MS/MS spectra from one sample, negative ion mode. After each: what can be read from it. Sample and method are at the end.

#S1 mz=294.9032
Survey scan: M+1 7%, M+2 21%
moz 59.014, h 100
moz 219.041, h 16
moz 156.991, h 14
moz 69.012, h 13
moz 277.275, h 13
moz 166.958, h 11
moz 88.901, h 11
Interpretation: Probably not a sample metabolite as such: salt cluster ion, C4H6O8ClK2-. This scan alone may not settle the call. (p = 0.93). RT = 12.2 min Collision energy 35.

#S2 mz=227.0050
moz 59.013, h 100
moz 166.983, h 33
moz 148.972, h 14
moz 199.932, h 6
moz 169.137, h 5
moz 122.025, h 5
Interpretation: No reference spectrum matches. Ranked ion formulas (unconfirmed): C8H8N2O2PS-, score 0.26. Neutral losses: C2H4O2 to 166.983. The spectrum may be mixed. RT = 12.2 min Collision energy 35.

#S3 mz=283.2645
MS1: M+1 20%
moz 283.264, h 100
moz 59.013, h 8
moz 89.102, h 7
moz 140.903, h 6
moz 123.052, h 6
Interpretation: Likely formula C18H36O2 ([M-H]-, ion C18H35O2-). RT = 12.2 min Collision energy 35.

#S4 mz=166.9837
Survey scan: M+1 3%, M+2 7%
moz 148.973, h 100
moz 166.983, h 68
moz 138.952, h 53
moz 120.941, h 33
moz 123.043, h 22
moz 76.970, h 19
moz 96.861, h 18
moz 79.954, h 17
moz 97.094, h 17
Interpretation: Likely inorganic or metal-containing ion. (p = 0.80). RT = 12.1 min Collision energy 35.

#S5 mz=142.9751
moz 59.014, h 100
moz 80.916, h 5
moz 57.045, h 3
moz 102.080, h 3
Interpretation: Tentative composition C2H4ClO5-. Another ion of the same compound would help confirm this. (p = 0.82) The spectrum may be mixed. RT = 12.1 min Collision energy 35.

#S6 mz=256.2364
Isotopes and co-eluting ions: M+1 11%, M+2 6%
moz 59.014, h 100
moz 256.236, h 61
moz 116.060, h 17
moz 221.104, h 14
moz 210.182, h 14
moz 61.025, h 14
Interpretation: Composition C16H31O2-; not identified further. The selected precursor is its M+1 isotope peak. (p = 0.98). RT = 12.2 min Collision energy 35.

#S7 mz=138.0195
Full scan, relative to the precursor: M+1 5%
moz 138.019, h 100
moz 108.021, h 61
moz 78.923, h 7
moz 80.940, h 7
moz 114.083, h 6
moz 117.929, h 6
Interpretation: Likely formula C6H5NO3 ([M-H]-, ion C6H4NO3-). RT = 12.2 min Collision energy 35.

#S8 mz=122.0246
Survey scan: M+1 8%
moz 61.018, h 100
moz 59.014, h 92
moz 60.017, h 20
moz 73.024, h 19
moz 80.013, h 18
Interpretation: Composition C6H4NO2-; not identified further. This scan alone may not settle the call. RT = 12.2 min Collision energy 35.

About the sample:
Organism: Vibrio cholerae
MS platform: Thermo Fusion Orbitrap
Material: bacterial cells
Method: hilic neg
Strain: N16961 background
Sample: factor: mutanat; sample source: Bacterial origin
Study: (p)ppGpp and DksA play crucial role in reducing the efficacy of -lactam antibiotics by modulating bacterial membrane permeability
